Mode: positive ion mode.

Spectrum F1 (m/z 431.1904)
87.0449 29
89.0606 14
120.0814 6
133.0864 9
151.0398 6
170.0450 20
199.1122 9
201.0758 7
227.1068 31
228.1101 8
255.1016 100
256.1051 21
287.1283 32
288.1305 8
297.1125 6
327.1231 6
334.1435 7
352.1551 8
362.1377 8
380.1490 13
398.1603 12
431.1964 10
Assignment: Ion formula probably C23H28NO7+. The selected precursor is its M+1 isotope peak. Confidence 0.70. Eluted at 3.4 min.

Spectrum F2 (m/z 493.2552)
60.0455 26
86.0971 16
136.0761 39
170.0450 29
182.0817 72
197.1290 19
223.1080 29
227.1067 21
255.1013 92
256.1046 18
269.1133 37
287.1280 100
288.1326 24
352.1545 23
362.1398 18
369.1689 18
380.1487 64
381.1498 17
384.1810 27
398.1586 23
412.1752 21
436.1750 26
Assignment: By mass alone: 86.0971 C5H12N+, 60.0455 C2H6NO+. Formula candidates: C25H37N2O8+ (91% of fragment height). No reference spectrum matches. Eluted at 3.4 min.

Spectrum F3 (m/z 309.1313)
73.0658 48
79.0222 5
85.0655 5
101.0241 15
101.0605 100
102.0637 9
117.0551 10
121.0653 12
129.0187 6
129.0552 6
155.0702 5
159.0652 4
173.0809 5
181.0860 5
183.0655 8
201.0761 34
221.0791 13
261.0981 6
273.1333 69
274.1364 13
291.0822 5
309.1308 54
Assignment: By mass alone: 117.0551 C5H9O3+, 101.0605 C5H9O2+, 101.0241 C4H5O3+, 85.0655 C5H9O+, 73.0658 C4H9O+. Formula candidates: C16H21O6+ (77% of fragment height). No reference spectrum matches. Eluted at 3.4 min.

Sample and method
Species: Fusarium fujikuroi
Mass spectrometer: Q Exactive
Treatment: unconditioned medium control
Medium: low-nitrogen ICI medium (6 mM NH4NO3)
Material: culture extract
Project: Fusarium
Tags: Co-Culture 10% ICI 100% ICI
